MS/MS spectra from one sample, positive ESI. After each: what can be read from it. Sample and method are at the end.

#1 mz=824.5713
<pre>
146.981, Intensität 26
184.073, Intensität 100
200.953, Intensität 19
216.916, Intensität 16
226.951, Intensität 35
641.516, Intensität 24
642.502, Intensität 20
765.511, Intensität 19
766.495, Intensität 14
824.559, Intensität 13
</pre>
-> Probably PC 38:5;O, C46H82NO9P, as [M+H]+. A better scan would help confirm this. Estimated probability 0.82. Eluted at 542 s.

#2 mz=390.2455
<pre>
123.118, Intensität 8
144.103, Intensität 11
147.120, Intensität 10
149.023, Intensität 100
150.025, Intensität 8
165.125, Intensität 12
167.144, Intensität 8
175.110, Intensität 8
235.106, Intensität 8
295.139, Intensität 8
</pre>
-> Low-mass fragments fit 144.103 C7H14NO2+, 123.118 C9H15+. Eluted at 207 s.

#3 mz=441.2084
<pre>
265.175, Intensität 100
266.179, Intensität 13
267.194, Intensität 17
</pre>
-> Precursor loses C6H8O6 to 265.175. Ion C20H34NaO9+, likely [M+Na]+ of C20H34O9; structure open. Estimated probability 0.88. Eluted at 265 s.

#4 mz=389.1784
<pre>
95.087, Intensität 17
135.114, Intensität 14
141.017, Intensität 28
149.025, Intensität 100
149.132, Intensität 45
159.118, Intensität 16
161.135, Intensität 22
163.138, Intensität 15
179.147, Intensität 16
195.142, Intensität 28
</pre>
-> Low-mass fragments fit 95.087 C7H11+. Eluted at 234 s.

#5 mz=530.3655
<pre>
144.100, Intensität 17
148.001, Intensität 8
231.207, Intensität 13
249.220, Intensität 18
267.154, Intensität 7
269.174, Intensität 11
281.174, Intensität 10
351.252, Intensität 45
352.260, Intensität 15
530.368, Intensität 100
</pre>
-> Unknown. Eluted at 289 s.

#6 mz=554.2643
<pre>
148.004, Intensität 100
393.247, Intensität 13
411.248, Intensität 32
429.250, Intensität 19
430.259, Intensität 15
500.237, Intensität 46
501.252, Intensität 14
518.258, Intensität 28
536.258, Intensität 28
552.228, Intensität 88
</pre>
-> Precursor loses H2O to 536.258, 3 H2O to 500.237. Eluted at 238 s.

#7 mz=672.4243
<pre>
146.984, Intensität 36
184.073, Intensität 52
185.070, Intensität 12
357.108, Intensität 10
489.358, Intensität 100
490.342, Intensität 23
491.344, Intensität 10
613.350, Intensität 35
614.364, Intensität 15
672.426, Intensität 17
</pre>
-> Precursor loses C3H9N to 613.350. Probably PC 25:1;O, C33H64NO9P, as [M+Na]+. A better scan would help confirm this. Estimated probability 0.83. Eluted at 405 s.

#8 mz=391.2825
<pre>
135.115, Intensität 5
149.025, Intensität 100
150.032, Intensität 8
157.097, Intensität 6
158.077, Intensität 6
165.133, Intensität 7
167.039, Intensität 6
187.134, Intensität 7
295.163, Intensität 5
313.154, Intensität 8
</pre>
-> The ion is C24H39O4+. Some main peaks are unassigned, so the spectrum may be mixed. Eluted at 206 s.

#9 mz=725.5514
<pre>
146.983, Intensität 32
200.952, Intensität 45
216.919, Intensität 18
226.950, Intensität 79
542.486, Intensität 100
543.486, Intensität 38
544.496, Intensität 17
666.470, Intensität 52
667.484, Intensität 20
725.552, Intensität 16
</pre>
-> A weak lead: SM 34:1;O2, C39H79N2O6P, [M+Na]+. Eluted at 732 s.

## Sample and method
Source given for the study: animalia
MS platform: maXis
Preparation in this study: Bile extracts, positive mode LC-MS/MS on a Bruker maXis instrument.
Method: positive mode LC-MS/MS, maXis
Material: bile
Data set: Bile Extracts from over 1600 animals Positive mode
